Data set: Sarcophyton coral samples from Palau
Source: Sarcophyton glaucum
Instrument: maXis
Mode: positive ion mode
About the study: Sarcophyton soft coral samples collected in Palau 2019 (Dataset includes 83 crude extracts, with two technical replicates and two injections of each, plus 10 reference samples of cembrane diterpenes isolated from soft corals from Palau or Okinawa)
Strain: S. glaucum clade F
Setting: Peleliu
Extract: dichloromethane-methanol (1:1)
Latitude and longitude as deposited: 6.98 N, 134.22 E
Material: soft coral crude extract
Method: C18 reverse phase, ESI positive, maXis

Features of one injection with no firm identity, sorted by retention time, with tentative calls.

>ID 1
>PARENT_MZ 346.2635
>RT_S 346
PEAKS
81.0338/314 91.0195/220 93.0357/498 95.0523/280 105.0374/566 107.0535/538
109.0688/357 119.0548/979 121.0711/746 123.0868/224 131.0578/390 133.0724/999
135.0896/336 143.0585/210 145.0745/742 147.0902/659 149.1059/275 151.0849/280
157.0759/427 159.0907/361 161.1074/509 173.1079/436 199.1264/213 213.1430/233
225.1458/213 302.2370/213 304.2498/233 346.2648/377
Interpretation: Fragments with one fitting formula: 81.0338 C5H5O+. No formula scored well. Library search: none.

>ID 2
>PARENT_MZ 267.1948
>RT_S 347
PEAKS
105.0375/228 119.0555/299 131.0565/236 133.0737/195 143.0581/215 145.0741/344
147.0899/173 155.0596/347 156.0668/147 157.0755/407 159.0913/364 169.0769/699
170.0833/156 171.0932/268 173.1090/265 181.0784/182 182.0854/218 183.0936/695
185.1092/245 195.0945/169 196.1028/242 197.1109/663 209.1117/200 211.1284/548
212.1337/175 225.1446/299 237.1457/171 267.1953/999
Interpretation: No formula scored well. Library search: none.

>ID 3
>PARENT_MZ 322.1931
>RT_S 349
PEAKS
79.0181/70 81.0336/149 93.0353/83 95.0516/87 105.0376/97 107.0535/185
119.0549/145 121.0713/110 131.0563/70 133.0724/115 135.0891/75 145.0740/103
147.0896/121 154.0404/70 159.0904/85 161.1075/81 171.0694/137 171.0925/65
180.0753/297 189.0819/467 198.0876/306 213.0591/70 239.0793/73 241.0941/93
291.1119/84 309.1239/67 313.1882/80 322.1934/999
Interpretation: Fragments with one fitting formula: 161.1075 C10H13N2+, 81.0336 C5H5O+, 79.0181 C5H3O+. No formula scored well. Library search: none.

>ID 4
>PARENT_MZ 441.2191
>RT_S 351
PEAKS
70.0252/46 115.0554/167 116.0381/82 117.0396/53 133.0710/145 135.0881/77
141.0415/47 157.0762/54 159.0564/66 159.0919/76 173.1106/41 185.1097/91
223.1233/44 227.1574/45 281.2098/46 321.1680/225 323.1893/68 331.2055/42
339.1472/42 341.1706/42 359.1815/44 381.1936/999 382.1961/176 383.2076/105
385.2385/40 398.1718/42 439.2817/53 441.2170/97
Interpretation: Fragments with one fitting formula: 159.0919 C10H11N2+, 157.0762 C10H9N2+. No formula scored well. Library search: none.

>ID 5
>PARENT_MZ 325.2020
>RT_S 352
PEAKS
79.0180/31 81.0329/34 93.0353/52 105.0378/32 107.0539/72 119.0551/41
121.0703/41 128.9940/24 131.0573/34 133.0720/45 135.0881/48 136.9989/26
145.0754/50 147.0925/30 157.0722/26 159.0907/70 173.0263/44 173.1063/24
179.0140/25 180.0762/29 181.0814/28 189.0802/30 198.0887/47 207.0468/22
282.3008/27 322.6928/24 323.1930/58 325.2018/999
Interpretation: Fragments with one fitting formula: 79.0180 C5H3O+. No formula scored well. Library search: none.

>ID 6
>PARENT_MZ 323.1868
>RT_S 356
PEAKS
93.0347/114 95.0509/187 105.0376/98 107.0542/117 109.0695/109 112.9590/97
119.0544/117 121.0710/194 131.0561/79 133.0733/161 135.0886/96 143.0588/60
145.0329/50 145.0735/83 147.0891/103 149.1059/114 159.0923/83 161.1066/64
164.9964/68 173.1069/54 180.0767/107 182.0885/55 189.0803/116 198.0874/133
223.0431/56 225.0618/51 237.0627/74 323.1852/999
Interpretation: Fragments with one fitting formula: 173.1069 C11H13N2+, 159.0923 C10H11N2+. Commonly read as 159.0923 (tryptophan immonium), though other structures fit. No formula scored well. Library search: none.

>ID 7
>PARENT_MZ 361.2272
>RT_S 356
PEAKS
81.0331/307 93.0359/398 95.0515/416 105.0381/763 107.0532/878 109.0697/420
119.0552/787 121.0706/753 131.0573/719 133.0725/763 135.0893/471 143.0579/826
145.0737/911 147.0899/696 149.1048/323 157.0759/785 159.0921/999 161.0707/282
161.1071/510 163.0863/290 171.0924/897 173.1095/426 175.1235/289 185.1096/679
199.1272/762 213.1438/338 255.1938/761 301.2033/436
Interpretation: Fragments with one fitting formula: 161.1071 C10H13N2+, 159.0921 C10H11N2+, 157.0759 C10H9N2+, 81.0331 C5H5O+. Commonly read as 159.0921 (tryptophan immonium), though other structures fit. No formula scored well. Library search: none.

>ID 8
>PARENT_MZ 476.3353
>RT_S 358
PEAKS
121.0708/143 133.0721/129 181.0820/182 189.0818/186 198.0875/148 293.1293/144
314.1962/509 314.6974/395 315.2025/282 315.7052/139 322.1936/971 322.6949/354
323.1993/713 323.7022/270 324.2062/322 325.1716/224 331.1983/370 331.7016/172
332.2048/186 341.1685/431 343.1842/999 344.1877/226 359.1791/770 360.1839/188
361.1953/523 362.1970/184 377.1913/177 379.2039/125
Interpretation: No formula scored well. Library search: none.

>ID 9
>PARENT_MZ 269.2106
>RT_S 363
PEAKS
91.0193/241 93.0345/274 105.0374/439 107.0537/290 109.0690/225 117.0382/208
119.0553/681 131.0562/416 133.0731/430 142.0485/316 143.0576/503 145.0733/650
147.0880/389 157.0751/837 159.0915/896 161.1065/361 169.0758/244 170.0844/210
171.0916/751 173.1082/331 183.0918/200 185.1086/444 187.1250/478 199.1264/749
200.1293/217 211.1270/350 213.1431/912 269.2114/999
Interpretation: No formula scored well. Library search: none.

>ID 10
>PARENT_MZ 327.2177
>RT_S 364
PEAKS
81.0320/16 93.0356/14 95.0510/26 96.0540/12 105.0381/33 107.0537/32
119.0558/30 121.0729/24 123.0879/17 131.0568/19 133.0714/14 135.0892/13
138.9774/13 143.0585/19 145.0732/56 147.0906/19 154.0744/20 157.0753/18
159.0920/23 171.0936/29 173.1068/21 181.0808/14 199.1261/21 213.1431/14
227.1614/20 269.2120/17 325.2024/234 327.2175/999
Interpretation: Fragments with one fitting formula: 173.1068 C11H13N2+, 159.0920 C10H11N2+. No formula scored well. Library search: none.

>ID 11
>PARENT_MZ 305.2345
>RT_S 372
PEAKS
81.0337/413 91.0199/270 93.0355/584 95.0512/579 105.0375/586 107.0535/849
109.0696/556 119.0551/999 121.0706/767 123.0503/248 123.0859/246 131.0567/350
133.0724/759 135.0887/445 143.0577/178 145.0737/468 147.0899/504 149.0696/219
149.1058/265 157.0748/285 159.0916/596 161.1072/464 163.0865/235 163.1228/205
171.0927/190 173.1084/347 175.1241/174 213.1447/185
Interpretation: Fragments with one fitting formula: 163.1228 C10H15N2+, 161.1072 C10H13N2+, 159.0916 C10H11N2+, 81.0337 C5H5O+. Commonly read as 159.0916 (tryptophan immonium), though other structures fit. No formula scored well. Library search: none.

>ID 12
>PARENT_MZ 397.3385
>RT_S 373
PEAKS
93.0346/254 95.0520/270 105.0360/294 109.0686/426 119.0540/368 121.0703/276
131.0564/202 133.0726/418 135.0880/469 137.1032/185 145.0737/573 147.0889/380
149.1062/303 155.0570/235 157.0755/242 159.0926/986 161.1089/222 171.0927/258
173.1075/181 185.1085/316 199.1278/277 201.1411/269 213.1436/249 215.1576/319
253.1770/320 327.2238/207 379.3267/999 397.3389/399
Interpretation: Precursor loses H2O to 379.3267. Fragments with one fitting formula: 173.1075 C11H13N2+, 157.0755 C10H9N2+. No formula scored well. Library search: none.

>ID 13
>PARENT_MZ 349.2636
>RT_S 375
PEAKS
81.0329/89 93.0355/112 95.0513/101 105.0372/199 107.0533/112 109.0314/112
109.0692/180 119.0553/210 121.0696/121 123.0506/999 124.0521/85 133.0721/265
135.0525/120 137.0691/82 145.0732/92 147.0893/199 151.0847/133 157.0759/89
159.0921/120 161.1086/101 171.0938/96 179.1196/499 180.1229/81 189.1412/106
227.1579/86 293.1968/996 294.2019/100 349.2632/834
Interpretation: Fragments with one fitting formula: 159.0921 C10H11N2+, 157.0759 C10H9N2+. No formula scored well. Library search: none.

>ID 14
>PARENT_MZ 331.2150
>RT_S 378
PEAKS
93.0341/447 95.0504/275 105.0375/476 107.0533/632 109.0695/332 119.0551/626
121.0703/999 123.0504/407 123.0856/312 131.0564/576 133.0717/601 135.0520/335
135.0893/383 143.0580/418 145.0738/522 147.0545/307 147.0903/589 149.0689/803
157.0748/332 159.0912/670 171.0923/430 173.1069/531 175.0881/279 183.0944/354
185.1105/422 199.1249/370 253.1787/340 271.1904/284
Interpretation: Fragments with one fitting formula: 173.1069 C11H13N2+, 159.0912 C10H11N2+. Commonly read as 159.0912 (tryptophan immonium), though other structures fit. No formula scored well. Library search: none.

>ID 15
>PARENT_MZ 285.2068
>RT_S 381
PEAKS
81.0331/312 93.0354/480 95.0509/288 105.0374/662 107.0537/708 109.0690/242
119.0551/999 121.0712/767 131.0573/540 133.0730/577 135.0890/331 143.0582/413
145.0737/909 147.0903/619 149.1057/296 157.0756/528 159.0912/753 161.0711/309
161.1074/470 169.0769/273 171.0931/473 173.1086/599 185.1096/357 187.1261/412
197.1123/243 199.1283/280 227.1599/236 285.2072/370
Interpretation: Fragments with one fitting formula: 161.1074 C10H13N2+, 159.0912 C10H11N2+, 157.0756 C10H9N2+, 81.0331 C5H5O+. Commonly read as 159.0912 (tryptophan immonium), though other structures fit. No formula scored well. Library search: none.

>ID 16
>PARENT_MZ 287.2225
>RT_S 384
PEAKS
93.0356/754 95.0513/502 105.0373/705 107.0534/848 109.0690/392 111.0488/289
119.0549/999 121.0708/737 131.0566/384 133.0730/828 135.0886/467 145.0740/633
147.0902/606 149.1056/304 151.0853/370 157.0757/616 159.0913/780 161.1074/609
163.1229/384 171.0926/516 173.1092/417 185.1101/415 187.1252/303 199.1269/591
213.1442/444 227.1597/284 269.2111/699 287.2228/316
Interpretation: Precursor loses H2O to 269.2111. Fragments with one fitting formula: 163.1229 C10H15N2+, 161.1074 C10H13N2+, 159.0913 C10H11N2+, 157.0757 C10H9N2+. Commonly read as 159.0913 (tryptophan immonium), though other structures fit. No formula scored well. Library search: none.

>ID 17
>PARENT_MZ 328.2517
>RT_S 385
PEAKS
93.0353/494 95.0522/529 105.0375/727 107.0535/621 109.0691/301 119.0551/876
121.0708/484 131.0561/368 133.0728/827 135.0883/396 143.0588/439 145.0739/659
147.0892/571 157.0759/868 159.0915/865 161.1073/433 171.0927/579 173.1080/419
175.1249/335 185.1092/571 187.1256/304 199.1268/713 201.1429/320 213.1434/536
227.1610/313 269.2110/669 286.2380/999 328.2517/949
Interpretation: No formula scored well. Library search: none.

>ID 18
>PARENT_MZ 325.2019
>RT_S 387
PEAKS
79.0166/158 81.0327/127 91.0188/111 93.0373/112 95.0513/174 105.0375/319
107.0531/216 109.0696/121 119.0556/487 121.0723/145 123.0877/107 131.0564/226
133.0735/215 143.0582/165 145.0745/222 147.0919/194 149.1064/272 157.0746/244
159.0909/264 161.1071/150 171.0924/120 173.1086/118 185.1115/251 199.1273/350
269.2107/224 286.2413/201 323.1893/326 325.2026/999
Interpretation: Fragments with one fitting formula: 161.1071 C10H13N2+, 147.0919 C9H11N2+. No formula scored well. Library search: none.

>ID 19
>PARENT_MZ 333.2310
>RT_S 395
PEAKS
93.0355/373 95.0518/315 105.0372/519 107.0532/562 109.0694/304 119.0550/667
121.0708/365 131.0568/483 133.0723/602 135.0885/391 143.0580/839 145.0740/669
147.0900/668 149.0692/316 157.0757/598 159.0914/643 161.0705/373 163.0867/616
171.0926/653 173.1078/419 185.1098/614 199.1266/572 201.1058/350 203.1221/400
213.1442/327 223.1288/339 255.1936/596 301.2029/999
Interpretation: Fragments with one fitting formula: 173.1078 C11H13N2+, 159.0914 C10H11N2+, 157.0757 C10H9N2+. Commonly read as 159.0914 (tryptophan immonium), though other structures fit. No formula scored well. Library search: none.
